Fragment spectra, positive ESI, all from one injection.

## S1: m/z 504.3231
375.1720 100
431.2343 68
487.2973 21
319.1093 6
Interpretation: Best ion formula, uncertain: C29H47NO4P+. Estimated probability 0.59. Elutes at 378 s.
Candidates for C29H43O4P [M+NH4]+, with the chance of each: 0.47 CC(C)(C)c1cc2c(c(C(C)(C)C)c1)OP(=O)(O)Oc1c(cc(C(C)(C)C)cc1C(C)(C)C)C2 | 0.53 none of these
Fragment ions: 319.1093 = C17H20O4P+ | 375.1720 = C21H28O4P+ | 431.2343 = C25H36O4P+ (loss of C4H11N) | 487.2973 = C29H44O4P+ (loss of NH3)

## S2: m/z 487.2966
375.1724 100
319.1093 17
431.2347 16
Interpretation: Tentatively CC(C)(C)c1cc2c(c(C(C)(C)C)c1)OP(=O)(O)Oc1c(cc(C(C)(C)C)cc1C(C)(C)C)C2 (C29H43O4P, [M+H]+). Class: Organic phosphoric acids and derivatives. Estimated probability 0.53. Elutes at 379 s.
Candidates for C29H43O4P [M+H]+, with the chance of each: 0.53 CC(C)(C)c1cc2c(c(C(C)(C)C)c1)OP(=O)(O)Oc1c(cc(C(C)(C)C)cc1C(C)(C)C)C2 | 0.04 CC(C)(C)c1ccc2c(C(C)(C)C)c1Cc1c(C(C)(C)C)ccc(c1C(C)(C)C)OP(=O)(O)O2 | 0.04 COP1(=O)Oc2c(cc(C(C)(C)C)cc2C(C)(C)C)-c2cc(C(C)(C)C)cc(C(C)(C)C)c2O1 | 0.04 CC(C)(C)c1cc2c(c(C(C)(C)C)c1)Cc1c(cc(C(C)(C)C)cc1C(C)(C)C)OP(=O)(O)O2 | 0.35 none of these
Fragment ions: 319.1093 = C17H20O4P+ | 375.1724 = C21H28O4P+ | 431.2347 = C25H36O4P+ (loss of C4H8)

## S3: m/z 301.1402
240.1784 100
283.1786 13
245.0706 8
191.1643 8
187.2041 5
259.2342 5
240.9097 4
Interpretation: Ion formula C16H22NaO4+; adduct and structure open. Another ion of the same compound would help confirm this. Elutes at 384 s.

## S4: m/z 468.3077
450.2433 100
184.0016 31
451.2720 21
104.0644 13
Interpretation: Best ion formula, uncertain: C22H47NO7P+. A better scan would help confirm this. Much of the strong signal is not assigned to this ion. Elutes at 384 s.

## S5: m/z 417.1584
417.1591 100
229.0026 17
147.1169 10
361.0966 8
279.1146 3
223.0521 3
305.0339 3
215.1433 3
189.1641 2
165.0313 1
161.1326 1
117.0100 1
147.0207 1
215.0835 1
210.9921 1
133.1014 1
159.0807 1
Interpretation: Tentatively CC(C)(C)c1ccc(OP2OCC3(COP(O)OC3)CO2)c(C(C)(C)C)c1 or a related isomer (C19H30O6P2, [M+H]+). Estimated probability 0.51. Elutes at 391 s.
Candidates for C19H30O6P2 [M+H]+, with the chance of each: 0.35 CC(C)(C)c1ccc(OP2OCC3(COP(O)OC3)CO2)c(C(C)(C)C)c1 | 0.65 none of these
Fragment ions: 133.1014 = C10H13+ | 147.0207 = C5H8O3P+ | 147.1169 = C11H15+ | 159.0807 = C11H11O+ | 161.1326 = C12H17+ | 189.1641 = C14H21+ | 210.9921 = C5H9O5P2+ | 215.0835 = C10H16O3P+ | 215.1433 = C15H19O+ | 223.0521 = C11H12O3P+ | 229.0026 = C5H11O6P2+ | 279.1146 = C15H20O3P+ | 305.0339 = C11H15O6P2+ | 361.0966 = C15H23O6P2+ (loss of C4H8) | 417.1591 = precursor

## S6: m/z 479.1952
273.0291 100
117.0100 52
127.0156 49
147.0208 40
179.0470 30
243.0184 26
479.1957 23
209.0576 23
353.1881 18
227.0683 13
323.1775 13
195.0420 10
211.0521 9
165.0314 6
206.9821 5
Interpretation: C21H37O8P2+; most likely C21H36O8P2 as [M+H]+. No structure assigned. Estimated probability 0.81. Elutes at 392 s.
Candidates for C21H36O8P2 [M+H]+, with the chance of each: 0.13 COP(=O)(OC)OCC1(CO)COP(Oc2ccc(C(C)(C)C)cc2C(C)(C)C)OC1 (in silico) | 0.87 none of these
Fragment ions: 127.0156 = C2H8O4P+ | 147.0208 = C5H8O3P+ | 165.0314 = C5H10O4P+ | 179.0470 = C6H12O4P+ | 195.0420 = C6H12O5P+ | 206.9821 = C2H9O7P2+ | 209.0576 = C7H14O5P+ | 211.0521 = C10H12O3P+ | 243.0184 = C6H13O6P2+ | 273.0291 = C7H15O7P2+ | 323.1775 = C18H28O3P+ | 353.1881 = C19H30O4P+ | 479.1957 = precursor

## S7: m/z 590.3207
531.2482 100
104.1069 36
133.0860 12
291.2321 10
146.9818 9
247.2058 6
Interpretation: Tentatively the lipid LPC 22:6 (C30H50NO7P, [M+Na]+). Estimated probability 0.64. Elutes at 395 s.
Fragment ions: 104.1069 = C5H14NO+ | 146.9818 = C2H5NaO4P+ | 247.2058 = C17H27O+ | 291.2321 = C19H31O2+ | 531.2482 = C27H41NaO7P+ (loss of C3H9N)

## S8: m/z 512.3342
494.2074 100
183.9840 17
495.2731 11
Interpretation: Ion formula C24H51NO8P+; adduct and structure open. A better scan would help confirm this. Much of the strong signal is not assigned to this ion. Elutes at 401 s.

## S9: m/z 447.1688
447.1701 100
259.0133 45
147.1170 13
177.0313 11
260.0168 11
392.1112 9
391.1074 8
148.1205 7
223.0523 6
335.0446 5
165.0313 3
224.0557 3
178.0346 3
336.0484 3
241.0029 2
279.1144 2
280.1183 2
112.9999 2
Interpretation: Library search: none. No formula scored well. Mass differences fit C4H8 to 391.1074. Low-mass fragments fit 147.1170 C11H15+. Elutes at 404 s.

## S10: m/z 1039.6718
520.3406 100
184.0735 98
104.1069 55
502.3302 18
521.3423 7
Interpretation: Best ion formula, uncertain: C52H101N2O14P2+. Class: Glycerophospholipids. Estimated probability 0.84. Elutes at 410 s.
Fragment ions: 104.1069 = C5H14NO+ | 184.0735 = C5H15NO4P+

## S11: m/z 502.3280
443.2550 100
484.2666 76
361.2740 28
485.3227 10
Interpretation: Best ion formula, uncertain: C26H49NO6P+. A better scan would help confirm this. Estimated probability 0.86. Elutes at 412 s.
Fragment ions: 361.2740 = C23H37O3+ | 443.2550 = C23H40O6P+ (loss of C3H9N)

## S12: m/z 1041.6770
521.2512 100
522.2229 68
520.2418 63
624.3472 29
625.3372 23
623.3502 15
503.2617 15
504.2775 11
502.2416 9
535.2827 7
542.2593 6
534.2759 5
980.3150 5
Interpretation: Best ion formula, uncertain: C52H101N2O14P2+. What was isolated is the M+2 isotope of that ion. Elutes at 415 s.

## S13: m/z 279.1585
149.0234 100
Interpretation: Tentatively Dibutyl phthalate, CCCCOC(=O)c1ccccc1C(=O)OCCCC or a related isomer (C16H22O4, [M+H]+). Class: Benzene and substituted derivatives. Estimated probability 0.52. Elutes at 416 s.
Candidates for C16H22O4 [M+H]+, with the chance of each: 0.52 Dibutyl phthalate, CCCCOC(=O)c1ccccc1C(=O)OCCCC | 0.07 Diisobutyl phthalate, CC(C)COC(=O)c1ccccc1C(=O)OCC(C)C | 0.05 MEHP, CCCCC(CC)COC(=O)c1ccccc1C(=O)O | 0.36 none of these
Fragment ions: 149.0234 = C8H5O3+

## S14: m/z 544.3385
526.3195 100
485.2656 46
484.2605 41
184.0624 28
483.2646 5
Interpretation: Ion formula C28H51NO7P+; adduct and structure open. A better scan would help confirm this. Much of the strong signal is not assigned to this ion. Elutes at 417 s.

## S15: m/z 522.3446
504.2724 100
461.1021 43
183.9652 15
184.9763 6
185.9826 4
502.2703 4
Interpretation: Best ion formula, uncertain: C26H51NO7P+. What was isolated is the M+2 isotope of that ion. Elutes at 420 s.

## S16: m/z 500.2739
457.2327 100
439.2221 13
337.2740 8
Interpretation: Tentatively the lipid LPE 18:2 (C23H44NO7P, [M+Na]+). Estimated probability 0.53. Elutes at 423 s.
Fragment ions: 337.2740 = C21H37O3+ | 439.2221 = C21H37NaO6P+ (loss of C2H7NO) | 457.2327 = C21H39NaO7P+ (loss of C2H5N)

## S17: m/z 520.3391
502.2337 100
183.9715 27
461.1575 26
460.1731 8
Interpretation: Ion formula C26H51NO7P+; adduct and structure open. A better scan would help confirm this. Much of the strong signal is not assigned to this ion. Elutes at 433 s.

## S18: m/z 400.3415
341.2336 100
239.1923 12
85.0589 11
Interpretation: Ion formula C23H46NO4+; adduct and structure open. A better scan would help confirm this. Much of the strong signal is not assigned to this ion. Elutes at 435 s.

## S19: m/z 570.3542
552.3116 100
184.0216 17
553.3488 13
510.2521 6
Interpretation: Ion formula C30H53NO7P+; adduct and structure open. A better scan would help confirm this. Much of the strong signal is not assigned to this ion. Elutes at 438 s.

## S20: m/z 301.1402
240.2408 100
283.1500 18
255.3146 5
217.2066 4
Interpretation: Ion formula C16H22NaO4+; adduct and structure open. Another ion of the same compound would help confirm this. Elutes at 438 s.

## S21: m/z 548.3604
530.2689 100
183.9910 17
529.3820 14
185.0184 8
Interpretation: Best ion formula, uncertain: C28H53NO7P+. What was isolated is the M+2 isotope of that ion. Elutes at 439 s.

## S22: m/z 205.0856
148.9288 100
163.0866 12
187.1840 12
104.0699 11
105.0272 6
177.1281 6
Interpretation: Best ion formula, uncertain: C12H13O3+. A better scan would help confirm this. Much of the strong signal is not assigned to this ion. Elutes at 444 s.

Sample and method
Source: Homo sapiens
Acquired on: LTQ Velos ETD
Study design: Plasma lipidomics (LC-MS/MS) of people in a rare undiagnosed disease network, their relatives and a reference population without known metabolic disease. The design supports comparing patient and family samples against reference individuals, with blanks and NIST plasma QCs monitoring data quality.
Material: blood plasma
Clinical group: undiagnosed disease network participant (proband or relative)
Method: LC-MS/MS lipidomics positive mode
Project: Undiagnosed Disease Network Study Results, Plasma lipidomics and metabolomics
